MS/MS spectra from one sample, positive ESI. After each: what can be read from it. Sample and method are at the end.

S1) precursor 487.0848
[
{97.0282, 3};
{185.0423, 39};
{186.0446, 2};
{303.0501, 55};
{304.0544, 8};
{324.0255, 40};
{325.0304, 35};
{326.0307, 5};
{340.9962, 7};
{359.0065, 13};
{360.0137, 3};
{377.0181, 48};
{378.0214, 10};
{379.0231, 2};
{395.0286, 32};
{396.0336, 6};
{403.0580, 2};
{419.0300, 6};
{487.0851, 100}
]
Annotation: Assigned ions: 303.0501 C15H11O7+, 185.0423 C6H10NaO5+, 97.0282 C5H5O2+. [M+Na]+ of C21H20O12: Hyperoside, O=c1c(OC2OC(CO)C(O)C(O)C2O)c(-c2ccc(O)c(O)c2)oc2cc(O)cc(O)c12, or an isomer much like it. RT = 227 s

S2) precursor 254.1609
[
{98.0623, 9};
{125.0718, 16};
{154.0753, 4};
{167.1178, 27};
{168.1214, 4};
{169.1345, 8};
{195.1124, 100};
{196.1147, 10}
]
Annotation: [M+H]+ of C11H19N5O2; a weak lead is Verpacamide A, NC(N)=NCCCC1NC(=O)C2CCCN2C1=O or something close to it. Class: Carboxylic acids and derivatives. Estimated probability 0.68. RT = 26 s.
Possible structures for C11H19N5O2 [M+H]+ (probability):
0.68 Verpacamide A, NC(N)=NCCCC1NC(=O)C2CCCN2C1=O
0.32 something else

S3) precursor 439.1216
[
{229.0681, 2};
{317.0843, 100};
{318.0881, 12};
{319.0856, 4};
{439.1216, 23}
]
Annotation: [M+Na]+ of C18H24O11; a weak lead is O=C(OC1OC(COC2OCC(O)C(O)C2O)C(O)C(O)C1O)c1ccccc1 or something close to it. Class: Organooxygen compounds. Estimated probability 0.51. RT = 159 s.
Possible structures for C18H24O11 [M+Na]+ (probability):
0.31 O=C(OC1OC(COC2OCC(O)C(O)C2O)C(O)C(O)C1O)c1ccccc1
0.05 Paeonicluside, O=Cc1ccccc1OC1OC(COC2OCC(O)C(O)C2O)C(O)C(O)C1O
0.04 O=C(OC1OC(COC2OCC(O)(CO)C2O)C(O)C(O)C1O)c1ccccc1 (in silico)
0.60 something else

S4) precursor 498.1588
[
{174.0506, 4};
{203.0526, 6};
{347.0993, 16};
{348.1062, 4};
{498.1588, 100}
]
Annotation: C20H29NNaO12+; most likely C20H29NO12 as [M+Na]+. No structure assigned. Estimated probability 0.85. RT = 75 s.
Possible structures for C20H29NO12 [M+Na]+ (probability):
0.24 NC(=O)C(OC1OC(COC2OC(CO)C(O)C(O)C2O)C(O)C(O)C1O)c1ccccc1
0.76 something else

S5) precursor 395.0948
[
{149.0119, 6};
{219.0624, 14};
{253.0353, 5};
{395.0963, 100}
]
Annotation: Mass differences fit C6H8O6 to 219.0624. Ion formula probably C16H20NaO10+. Estimated probability 0.90. RT = 194 s.
Possible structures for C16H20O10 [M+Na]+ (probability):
0.10 COc1cc(OC2OC(C(=O)O)C(O)C(O)C2O)c(C)c(O)c1C(C)=O
0.90 something else

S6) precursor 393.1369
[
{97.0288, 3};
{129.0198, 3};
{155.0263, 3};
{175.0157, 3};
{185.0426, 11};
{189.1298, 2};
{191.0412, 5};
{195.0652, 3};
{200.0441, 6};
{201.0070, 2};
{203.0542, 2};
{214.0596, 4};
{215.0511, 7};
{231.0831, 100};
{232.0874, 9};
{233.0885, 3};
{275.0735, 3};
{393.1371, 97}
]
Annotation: Mass differences fit C6H10O5 to 231.0831. Ion formula probably C14H26NaO11+. This scan alone may not settle the call. RT = 25 s

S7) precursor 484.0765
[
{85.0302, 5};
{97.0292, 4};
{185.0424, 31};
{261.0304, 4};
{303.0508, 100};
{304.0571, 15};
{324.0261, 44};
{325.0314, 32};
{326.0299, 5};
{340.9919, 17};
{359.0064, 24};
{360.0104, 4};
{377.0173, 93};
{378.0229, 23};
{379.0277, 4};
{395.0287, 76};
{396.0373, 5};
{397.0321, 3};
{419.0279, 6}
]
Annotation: Ranked ion formulas (unconfirmed): C13H24N3NaO11PS+ (97% of fragment height). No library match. RT = 227 s

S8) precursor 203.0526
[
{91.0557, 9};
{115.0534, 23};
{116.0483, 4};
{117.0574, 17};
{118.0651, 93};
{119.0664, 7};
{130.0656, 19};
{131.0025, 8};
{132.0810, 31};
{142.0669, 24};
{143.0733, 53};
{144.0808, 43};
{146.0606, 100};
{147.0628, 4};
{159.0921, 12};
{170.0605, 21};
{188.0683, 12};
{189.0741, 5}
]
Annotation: By mass alone: 130.0656 C9H8N+. No formula scored well. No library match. RT = 56 s

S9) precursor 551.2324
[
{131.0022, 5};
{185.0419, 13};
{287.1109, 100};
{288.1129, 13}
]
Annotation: Ion formula probably C22H40NaO14+. Estimated probability 0.70. RT = 104 s

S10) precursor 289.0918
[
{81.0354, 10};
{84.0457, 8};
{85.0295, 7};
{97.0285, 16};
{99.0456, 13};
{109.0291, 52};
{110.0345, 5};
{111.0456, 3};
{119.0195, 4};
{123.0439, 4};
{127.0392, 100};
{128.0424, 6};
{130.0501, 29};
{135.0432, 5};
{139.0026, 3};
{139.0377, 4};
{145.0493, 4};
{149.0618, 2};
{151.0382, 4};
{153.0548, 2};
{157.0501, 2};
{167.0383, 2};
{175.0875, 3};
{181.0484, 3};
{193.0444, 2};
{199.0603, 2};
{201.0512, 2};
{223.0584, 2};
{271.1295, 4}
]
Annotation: Mass differences fit C6H10O5 to 127.0392, C6H12O6 to 109.0291. The ion is C12H17O8+. This scan alone may not settle the call. Estimated probability 0.95. RT = 17 s

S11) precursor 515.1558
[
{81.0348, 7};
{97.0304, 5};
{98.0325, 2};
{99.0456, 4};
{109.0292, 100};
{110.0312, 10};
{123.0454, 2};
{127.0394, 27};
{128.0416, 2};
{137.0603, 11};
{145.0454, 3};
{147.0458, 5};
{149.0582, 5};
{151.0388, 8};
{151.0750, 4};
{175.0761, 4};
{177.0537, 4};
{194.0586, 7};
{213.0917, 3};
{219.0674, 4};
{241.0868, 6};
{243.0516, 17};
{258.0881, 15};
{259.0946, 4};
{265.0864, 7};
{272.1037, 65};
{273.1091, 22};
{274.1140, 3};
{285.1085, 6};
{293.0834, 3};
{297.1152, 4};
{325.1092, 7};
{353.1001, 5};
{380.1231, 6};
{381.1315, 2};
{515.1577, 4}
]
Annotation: By mass alone: 137.0603 C8H9O2+, 127.0394 C6H7O3+, 109.0292 C6H5O2+. No formula scored well. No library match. RT = 235 s

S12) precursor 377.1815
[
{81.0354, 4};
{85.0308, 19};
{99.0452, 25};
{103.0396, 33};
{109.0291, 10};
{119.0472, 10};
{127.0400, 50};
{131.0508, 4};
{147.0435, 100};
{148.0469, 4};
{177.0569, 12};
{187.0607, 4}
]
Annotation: The ion is C17H29O9+. This scan alone may not settle the call. Estimated probability 0.91. RT = 233 s

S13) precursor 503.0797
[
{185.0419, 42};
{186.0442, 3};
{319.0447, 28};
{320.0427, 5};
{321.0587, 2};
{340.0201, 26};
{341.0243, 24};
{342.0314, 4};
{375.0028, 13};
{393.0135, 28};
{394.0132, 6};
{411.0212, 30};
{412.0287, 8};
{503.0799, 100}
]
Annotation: Likely Myricetin-3-O-galactoside, O=c1c(OC2OC(CO)C(O)C(O)C2O)c(-c2cc(O)c(O)c(O)c2)oc2cc(O)cc(O)c12 or a close isomer (C21H20O13, [M+Na]+). Class: Flavonoids. Estimated probability 0.76. RT = 212 s

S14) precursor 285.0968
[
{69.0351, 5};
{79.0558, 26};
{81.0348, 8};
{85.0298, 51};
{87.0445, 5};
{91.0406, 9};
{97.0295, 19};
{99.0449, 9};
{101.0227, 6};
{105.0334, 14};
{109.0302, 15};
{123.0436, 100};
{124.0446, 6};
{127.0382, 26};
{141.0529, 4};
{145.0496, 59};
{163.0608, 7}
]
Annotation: Mass differences fit C6H10O5 to 123.0436, C6H12O6 to 105.0334. Ion formula probably C13H17O7+. This ion alone may not settle the call. Estimated probability 0.59. RT = 132 s

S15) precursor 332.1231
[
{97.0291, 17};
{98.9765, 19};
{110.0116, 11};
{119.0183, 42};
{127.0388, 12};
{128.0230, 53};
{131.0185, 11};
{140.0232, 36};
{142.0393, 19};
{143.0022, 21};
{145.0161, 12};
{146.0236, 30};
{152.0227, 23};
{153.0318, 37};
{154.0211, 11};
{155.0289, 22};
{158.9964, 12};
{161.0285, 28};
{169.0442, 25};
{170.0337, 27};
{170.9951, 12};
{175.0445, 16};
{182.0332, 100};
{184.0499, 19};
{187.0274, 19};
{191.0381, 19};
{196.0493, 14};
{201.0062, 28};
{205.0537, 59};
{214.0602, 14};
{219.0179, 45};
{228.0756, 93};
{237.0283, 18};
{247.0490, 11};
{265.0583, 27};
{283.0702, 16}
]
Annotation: By mass alone: 127.0388 C6H7O3+, 97.0291 C5H5O2+. No formula scored well. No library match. RT = 22 s

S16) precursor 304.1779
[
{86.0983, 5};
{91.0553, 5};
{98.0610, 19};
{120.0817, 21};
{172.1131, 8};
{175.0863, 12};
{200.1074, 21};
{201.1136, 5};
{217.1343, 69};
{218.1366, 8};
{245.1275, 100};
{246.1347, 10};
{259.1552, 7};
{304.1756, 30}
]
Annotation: Main product ions: 246.1347 C12H16N5O+, 217.1343 C13H17N2O+, 200.1074 C13H14NO+, 175.0863 C10H11N2O+, 120.0817 C8H10N+, 98.0610 C5H8NO+. Likely N=C(N)NCCCC1NC(=O)C(Cc2ccccc2)NC1=O or a close isomer (C15H21N5O2, [M+H]+). Class: Carboxylic acids and derivatives. Estimated probability 0.74. RT = 54 s.
Possible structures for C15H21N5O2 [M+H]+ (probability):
0.74 N=C(N)NCCCC1NC(=O)C(Cc2ccccc2)NC1=O
0.26 something else

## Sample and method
Source given for the study: food metagenome
Instrument: maXis
Preparation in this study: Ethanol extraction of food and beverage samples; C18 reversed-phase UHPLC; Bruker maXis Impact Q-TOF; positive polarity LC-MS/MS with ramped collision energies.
Extract: ethanol
Material: food and beverage
Method: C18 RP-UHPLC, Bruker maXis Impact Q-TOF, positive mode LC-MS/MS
Title: Global Foodomics dataset 3500
Tags: food
